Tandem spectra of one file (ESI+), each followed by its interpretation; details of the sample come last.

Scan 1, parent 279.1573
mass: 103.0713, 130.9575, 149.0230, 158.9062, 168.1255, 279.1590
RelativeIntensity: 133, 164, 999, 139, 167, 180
ion: -, -, C8H5O3+, -, -, C16H23O4+ (precursor)
-> C16H23O4+; most likely C16H22O4 as [M+H]+. No structure assigned. Retention 10 s.
Possible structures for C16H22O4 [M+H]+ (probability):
Octyl hydrogen phthalate, CCCCCCCCOC(=O)c1ccccc1C(=O)O 26%
Diisobutyl phthalate, CC(C)COC(=O)c1ccccc1C(=O)OCC(C)C 6%
Dibutyl phthalate, CCCCOC(=O)c1ccccc1C(=O)OCCCC 6%
2-Methyl butyl propyl phthalate, CCCOC(=O)c1ccccc1C(=O)OCC(C)CC 3%
none of these 59%

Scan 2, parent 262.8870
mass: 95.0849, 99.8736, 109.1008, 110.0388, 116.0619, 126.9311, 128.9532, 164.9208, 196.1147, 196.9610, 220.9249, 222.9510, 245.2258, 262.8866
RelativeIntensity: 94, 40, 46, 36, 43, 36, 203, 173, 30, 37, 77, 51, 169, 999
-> Likely inorganic or metal-containing ion. This scan alone may not settle the call. Retention 30 s.

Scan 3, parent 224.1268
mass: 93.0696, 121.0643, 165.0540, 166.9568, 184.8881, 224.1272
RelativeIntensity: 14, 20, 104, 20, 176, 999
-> Best ion formula, uncertain: C12H18NO3+. This spectrum alone may not be enough to confirm it. Retention 32 s.

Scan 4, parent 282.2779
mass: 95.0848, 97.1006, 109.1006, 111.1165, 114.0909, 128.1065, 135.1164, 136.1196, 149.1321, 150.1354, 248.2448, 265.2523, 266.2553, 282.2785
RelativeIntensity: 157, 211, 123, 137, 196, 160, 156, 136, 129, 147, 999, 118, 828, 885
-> The ion is C18H36NO+. Retention 64 s.

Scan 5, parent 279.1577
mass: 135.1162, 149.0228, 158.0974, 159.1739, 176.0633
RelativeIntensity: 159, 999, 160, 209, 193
ion: C10H15+, C8H5O3+, -, -, -
-> C16H23O4+; most likely C16H22O4 as [M+H]+. No structure assigned. Class: Benzene and substituted derivatives. Retention 70 s.
Possible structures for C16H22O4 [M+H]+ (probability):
Dibutyl phthalate, CCCCOC(=O)c1ccccc1C(=O)OCCCC 34%
Diisobutyl phthalate, CC(C)COC(=O)c1ccccc1C(=O)OCC(C)C 5%
Octyl hydrogen phthalate, CCCCCCCCOC(=O)c1ccccc1C(=O)O 3%
none of these 58%

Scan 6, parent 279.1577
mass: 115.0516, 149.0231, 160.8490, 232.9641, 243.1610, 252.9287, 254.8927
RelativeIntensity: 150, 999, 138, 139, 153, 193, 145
ion: -, C8H5O3+, -, -, -, -, -
-> C16H23O4+; most likely C16H22O4 as [M+H]+. No structure assigned. Retention 131 s.
Possible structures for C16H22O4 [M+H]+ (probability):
Octyl hydrogen phthalate, CCCCCCCCOC(=O)c1ccccc1C(=O)O 17%
Dibutyl phthalate, CCCCOC(=O)c1ccccc1C(=O)OCCCC 4%
Diisobutyl phthalate, CC(C)COC(=O)c1ccccc1C(=O)OCC(C)C 4%
none of these 75%

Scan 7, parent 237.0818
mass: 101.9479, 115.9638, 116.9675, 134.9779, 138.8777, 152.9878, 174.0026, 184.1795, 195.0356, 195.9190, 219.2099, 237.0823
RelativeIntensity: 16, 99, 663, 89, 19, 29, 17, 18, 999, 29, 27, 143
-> Likely calcium adduct ion: CaC8H21O3S+. Retention 151 s.

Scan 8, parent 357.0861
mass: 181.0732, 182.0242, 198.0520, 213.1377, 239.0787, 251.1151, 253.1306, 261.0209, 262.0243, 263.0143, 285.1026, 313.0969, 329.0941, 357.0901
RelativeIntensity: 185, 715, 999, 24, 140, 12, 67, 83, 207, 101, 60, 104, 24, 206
ion: C10H10N2Na+, C6H9NNaO2S+, C10H9NNaO2+, -, C12H12N2NaO2+, -, C14H18N2NaO+, C13H9O4S+ (loss of C3H9N2Na), -, -, C14H18N2NaOS+ (loss of C2O3), C15H18N2NaO2S+ (loss of CO2), -, C16H18N2NaO4S+ (precursor)
-> Likely Penicillin G, CC1(C)SC2C(NC(=O)Cc3ccccc3)C(=O)N2C1C(=O)O or a close isomer (C16H18N2O4S, [M+Na]+). Class: Peptidomimetics. Retention 161 s.
Possible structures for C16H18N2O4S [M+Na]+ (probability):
Penicillin G, CC1(C)SC2C(NC(=O)Cc3ccccc3)C(=O)N2C1C(=O)O 89%
none of these 11%

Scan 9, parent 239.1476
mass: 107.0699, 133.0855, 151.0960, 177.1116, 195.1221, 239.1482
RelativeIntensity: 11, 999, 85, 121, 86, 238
ion: -, C6H13O3+, C6H15O4+ (loss of C4H8O2), C8H17O4+ (loss of C2H6O2), C8H19O5+ (loss of C2H4O), C10H23O6+ (precursor)
-> [M+H]+ of C10H22O6; best candidate, uncertain: pentaethylene glycol, OCCOCCOCCOCCOCCO. Class: Organooxygen compounds. Retention 174 s.
Possible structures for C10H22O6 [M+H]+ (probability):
pentaethylene glycol, OCCOCCOCCOCCOCCO 68%
none of these 32%

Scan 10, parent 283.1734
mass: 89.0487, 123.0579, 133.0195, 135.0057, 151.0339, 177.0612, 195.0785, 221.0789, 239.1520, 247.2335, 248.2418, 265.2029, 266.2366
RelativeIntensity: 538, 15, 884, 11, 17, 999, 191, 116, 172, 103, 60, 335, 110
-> The ion is C12H27O7+. This scan alone may not settle the call. Some main peaks are unassigned, so the spectrum may be mixed. Retention 179 s.

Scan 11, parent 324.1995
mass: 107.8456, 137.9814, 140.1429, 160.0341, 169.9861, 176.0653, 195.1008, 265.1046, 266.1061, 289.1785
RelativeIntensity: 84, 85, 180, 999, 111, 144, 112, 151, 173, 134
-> Best ion formula, uncertain: C14H30NO7+. Another ion of the same compound would help confirm this. Retention 192 s.

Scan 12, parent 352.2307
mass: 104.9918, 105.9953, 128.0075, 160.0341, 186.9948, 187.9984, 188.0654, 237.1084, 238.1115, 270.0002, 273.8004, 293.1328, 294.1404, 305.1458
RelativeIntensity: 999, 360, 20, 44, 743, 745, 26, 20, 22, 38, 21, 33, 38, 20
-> The ion is C16H34NO7+. This scan alone may not settle the call. Retention 195 s.

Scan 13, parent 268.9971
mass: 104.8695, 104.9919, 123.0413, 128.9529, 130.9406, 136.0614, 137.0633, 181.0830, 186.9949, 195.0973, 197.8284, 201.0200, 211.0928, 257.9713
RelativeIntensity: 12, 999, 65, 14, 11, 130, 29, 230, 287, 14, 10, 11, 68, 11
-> Likely salt cluster ion: C6H9O6Na4+. This scan alone may not settle the call. Retention 201 s.

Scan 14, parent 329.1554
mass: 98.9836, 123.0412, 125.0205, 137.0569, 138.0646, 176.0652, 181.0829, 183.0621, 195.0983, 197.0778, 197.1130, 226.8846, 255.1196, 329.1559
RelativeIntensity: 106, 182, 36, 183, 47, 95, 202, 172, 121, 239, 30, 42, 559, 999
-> Candidate ion formulas, none certain: C14H26NaO7+ 0.11. Retention 202 s.

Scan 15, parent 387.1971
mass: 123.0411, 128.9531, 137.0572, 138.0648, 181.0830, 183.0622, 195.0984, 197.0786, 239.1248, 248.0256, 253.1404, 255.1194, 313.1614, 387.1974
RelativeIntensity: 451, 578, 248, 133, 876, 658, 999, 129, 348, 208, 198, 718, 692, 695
ion: C5H8NaO2+, -, C6H10NaO2+, -, C8H14NaO3+, C7H12NaO4+, C9H16NaO3+, C8H14NaO4+, C11H20NaO4+, -, C12H22NaO4+, C11H20NaO5+, C14H26NaO6+ (loss of C3H6O2), C17H32NaO8+ (precursor)
-> C17H32NaO8+; most likely C17H32O8 as [M+Na]+. No structure assigned. This scan alone may not settle the call. Retention 202 s.

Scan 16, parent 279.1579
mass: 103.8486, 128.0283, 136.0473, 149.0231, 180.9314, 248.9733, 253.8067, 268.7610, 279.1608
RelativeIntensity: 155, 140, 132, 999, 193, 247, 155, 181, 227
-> Best ion formula, uncertain: C16H23O4+. Retention 217 s.

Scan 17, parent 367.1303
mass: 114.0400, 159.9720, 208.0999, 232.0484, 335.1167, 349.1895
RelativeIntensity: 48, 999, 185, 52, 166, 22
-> The ion is C17H23N2O5S+. This scan alone may not settle the call. Some main peaks are unassigned, so the spectrum may be mixed. Retention 226 s.

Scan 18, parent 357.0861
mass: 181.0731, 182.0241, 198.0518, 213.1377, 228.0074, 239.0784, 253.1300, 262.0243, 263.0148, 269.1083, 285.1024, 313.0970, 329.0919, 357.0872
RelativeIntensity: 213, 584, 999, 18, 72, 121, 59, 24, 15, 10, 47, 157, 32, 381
ion: C10H10N2Na+, -, C10H9NNaO2+, -, C10H7NNaO2S+, C12H12N2NaO2+, C14H18N2NaO+, -, -, -, C14H18N2NaOS+ (loss of C2O3), C15H18N2NaO2S+ (loss of CO2), -, C16H18N2NaO4S+ (precursor)
-> Likely Penicillin G, CC1(C)SC2C(NC(=O)Cc3ccccc3)C(=O)N2C1C(=O)O or a close isomer (C16H18N2O4S, [M+Na]+). Retention 227 s.
Possible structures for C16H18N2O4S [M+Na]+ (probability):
Penicillin G, CC1(C)SC2C(NC(=O)Cc3ccccc3)C(=O)N2C1C(=O)O 89%
none of these 11%

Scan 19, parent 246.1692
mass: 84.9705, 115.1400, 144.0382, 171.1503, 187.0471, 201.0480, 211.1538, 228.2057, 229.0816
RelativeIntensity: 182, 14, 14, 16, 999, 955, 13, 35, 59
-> Best ion formula, uncertain: C12H24NO4+. This scan alone may not settle the call. Some main peaks are unassigned, so the spectrum may be mixed. Retention 231 s.

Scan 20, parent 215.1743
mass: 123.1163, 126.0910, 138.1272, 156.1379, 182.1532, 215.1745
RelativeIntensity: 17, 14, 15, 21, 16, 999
ion: C9H15+ (loss of C2H8N2O2), C7H12NO+ (loss of C4H11NO), C9H16N+ (loss of C2H7NO2), C9H18NO+ (loss of C2H5NO), -, C11H23N2O2+ (precursor)
-> [M+H]+ of C11H22N2O2; best candidate, uncertain: N-(1-hydroxy-2,2,6,6-tetramethylpiperidin-4-yl)acetamide, CC(=O)NC1CC(C)(C)N(O)C(C)(C)C1. Retention 234 s.
Possible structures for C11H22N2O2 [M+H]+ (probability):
N-(1-hydroxy-2,2,6,6-tetramethylpiperidin-4-yl)acetamide, CC(=O)NC1CC(C)(C)N(O)C(C)(C)C1 65%
N-(1-hydroxy-2,2,6,6-tetramethylpiperidin-3-yl)acetamide, CC(=O)NC1CCC(C)(C)N(O)C1(C)C 3%
N-(1-hydroxy-2,2,5,6-tetramethylpiperidin-4-yl)acetamide, CC(=O)NC1CC(C)(C)N(O)C(C)C1C 3%
none of these 29%

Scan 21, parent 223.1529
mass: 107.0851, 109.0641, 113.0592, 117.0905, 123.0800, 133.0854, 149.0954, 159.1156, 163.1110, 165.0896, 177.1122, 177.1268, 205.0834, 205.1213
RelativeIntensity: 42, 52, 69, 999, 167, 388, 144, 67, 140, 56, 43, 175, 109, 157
ion: C8H11+, C7H9O+, C6H9O2+, C6H13O2+, C8H11O+, C6H13O3+ (loss of C4H10O2), -, -, -, -, C8H17O4+ (loss of C2H6O), -, -, -
-> [M+H]+ of C10H22O5; best candidate, uncertain: 3,6,9,12-Tetraoxatetradecan-1-ol, CCOCCOCCOCCOCCO. Retention 237 s.
Possible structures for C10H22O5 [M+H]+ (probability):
3,6,9,12-Tetraoxatetradecan-1-ol, CCOCCOCCOCCOCCO 65%
none of these 35%

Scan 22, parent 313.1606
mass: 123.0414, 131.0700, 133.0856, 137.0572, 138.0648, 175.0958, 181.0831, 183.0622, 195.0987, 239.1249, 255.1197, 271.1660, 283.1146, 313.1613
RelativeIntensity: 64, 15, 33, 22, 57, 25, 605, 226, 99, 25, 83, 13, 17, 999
ion: C5H8NaO2+, -, C6H13O3+, -, -, C8H15O4+, C8H14NaO3+, C7H12NaO4+, C9H16NaO3+, C11H20NaO4+ (loss of C3H6O2), C11H20NaO5+ (loss of C3H6O), -, -, C14H26NaO6+ (precursor)
-> C14H26NaO6+; most likely C14H26O6 as [M+Na]+. No structure assigned. Retention 240 s.

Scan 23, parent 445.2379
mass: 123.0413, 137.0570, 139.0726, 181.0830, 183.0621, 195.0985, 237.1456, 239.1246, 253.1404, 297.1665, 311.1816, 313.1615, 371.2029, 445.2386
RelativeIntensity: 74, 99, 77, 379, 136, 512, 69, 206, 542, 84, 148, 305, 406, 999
ion: C5H8NaO2+, C6H10NaO2+, C6H12NaO2+, C8H14NaO3+, C7H12NaO4+, C9H16NaO3+, C12H22NaO3+, C11H20NaO4+, C12H22NaO4+, C14H26NaO5+, C15H28NaO5+, C14H26NaO6+, C17H32NaO7+ (loss of C3H6O2), C20H38NaO9+ (precursor)
-> Best ion formula, uncertain: C20H38NaO9+. Retention 242 s.

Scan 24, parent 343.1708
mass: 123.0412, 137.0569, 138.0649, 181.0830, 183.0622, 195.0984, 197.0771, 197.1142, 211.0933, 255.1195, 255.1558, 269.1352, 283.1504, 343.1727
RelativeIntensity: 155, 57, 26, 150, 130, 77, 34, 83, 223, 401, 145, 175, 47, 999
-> Neutral losses: C2H4O2 to 283.1504, C6H10O4 to 197.1142. Candidate ion formulas, none certain: C15H28NaO7+ 0.11. Retention 243 s.

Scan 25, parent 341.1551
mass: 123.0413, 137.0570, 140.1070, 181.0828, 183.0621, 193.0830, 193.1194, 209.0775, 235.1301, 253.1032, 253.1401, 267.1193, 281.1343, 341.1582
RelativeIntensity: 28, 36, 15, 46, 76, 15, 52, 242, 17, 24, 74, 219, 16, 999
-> Low-mass fragments fit 140.1070 C8H14NO+. Retention 252 s.

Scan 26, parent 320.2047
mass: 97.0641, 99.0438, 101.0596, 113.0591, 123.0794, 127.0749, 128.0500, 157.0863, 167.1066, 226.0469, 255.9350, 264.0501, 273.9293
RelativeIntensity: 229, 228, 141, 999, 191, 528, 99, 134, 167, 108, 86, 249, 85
ion: C6H9O+, C5H7O2+, C5H9O2+, C6H9O2+, C8H11O+, C7H11O2+, -, C8H13O3+, C10H15O2+, -, -, -, -
-> C15H30NO6+; most likely C15H26O6 as [M+NH4]+. No structure assigned. Retention 254 s.

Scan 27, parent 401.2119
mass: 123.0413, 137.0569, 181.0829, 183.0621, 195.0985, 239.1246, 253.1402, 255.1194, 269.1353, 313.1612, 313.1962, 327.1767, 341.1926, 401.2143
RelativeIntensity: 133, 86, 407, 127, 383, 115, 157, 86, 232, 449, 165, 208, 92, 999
ion: C5H8NaO2+, C6H10NaO2+, C8H14NaO3+, C7H12NaO4+, C9H16NaO3+, C11H20NaO4+, C12H22NaO4+, C11H20NaO5+, C12H22NaO5+, C14H26NaO6+ (loss of C4H8O2), C15H30NaO5+ (loss of C3H4O3), C15H28NaO6+ (loss of C3H6O2), C16H30NaO6+ (loss of C2H4O2), C18H34NaO8+ (precursor)
-> Best ion formula, uncertain: C18H34NaO8+. Retention 256 s.

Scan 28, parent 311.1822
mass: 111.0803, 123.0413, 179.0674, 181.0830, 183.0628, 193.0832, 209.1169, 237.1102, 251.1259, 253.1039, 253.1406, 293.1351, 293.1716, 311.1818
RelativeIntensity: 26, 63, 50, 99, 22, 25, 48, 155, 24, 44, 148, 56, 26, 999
ion: C7H11O+, C5H8NaO2+, C8H12NaO3+, C8H14NaO3+, C7H12NaO4+, C9H14NaO3+, C12H17O3+, C11H18NaO4+ (loss of C4H10O), -, C11H18NaO5+ (loss of C4H10), C12H22NaO4+ (loss of C3H6O), -, C15H26NaO4+ (loss of H2O), C15H28NaO5+ (precursor)
-> C15H28NaO5+; most likely C15H28O5 as [M+Na]+. No structure assigned. Retention 264 s.

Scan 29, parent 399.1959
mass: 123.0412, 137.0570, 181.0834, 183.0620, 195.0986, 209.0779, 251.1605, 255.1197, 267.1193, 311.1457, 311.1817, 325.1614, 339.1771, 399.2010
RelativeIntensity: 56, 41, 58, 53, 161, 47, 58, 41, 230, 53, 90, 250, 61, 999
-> Neutral losses: C2H4O2 to 339.1771. Candidate ion formulas, none certain: C18H32NaO8+ 0.22. Retention 265 s.

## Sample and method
Sample origin: Homo sapiens
Acquired on: LTQ Orbitrap Velos
This injection: time: 18 hours; material: Calu-3 2B4 cells; method: lipidomics, positive mode; treatment: mock infection
Study: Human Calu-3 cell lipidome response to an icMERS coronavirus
